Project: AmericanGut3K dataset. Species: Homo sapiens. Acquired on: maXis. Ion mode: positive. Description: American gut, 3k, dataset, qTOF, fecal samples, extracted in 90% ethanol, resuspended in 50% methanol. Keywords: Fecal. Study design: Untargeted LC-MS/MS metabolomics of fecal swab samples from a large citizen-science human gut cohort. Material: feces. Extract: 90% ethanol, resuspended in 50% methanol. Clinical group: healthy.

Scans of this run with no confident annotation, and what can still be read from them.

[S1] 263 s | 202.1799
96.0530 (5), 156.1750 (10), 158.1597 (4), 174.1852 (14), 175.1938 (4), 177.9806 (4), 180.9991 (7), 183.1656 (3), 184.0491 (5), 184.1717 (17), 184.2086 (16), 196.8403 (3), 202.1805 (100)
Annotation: Composition C11H24NO2+; not identified further. A better scan would help confirm this.

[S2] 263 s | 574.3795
80.0532 (6), 89.0586 (26, C4H9O2+), 109.1013 (9, C8H13+), 133.0866 (13, C6H13O3+), 143.1072 (100, C8H15O2+), 144.1096 (6), 153.0915 (6, C9H13O2+), 161.1004 (6), 177.1124 (9, C8H17O4+), 181.1124 (5), 190.1228 (6, C12H16NO+), 221.1317 (7, C17H17+), 293.8295 (6), 337.2075 (5), 515.7743 (7), 538.3262 (5), 553.2902 (6), 557.3513 (30, C26H53O12+), 558.3546 (10), 561.9860 (6), 565.3188 (6), 574.3860 (28)
Annotation: Tentative composition C26H56NO12+. Confidence 0.58.

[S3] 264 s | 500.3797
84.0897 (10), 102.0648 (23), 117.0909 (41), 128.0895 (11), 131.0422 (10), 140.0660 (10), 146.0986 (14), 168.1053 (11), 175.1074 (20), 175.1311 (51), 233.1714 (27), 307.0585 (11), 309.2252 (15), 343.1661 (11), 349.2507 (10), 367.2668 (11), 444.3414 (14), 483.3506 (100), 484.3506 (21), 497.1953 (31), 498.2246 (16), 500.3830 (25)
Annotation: Composition C24H54NO9+; not identified further. A better scan would help confirm this.
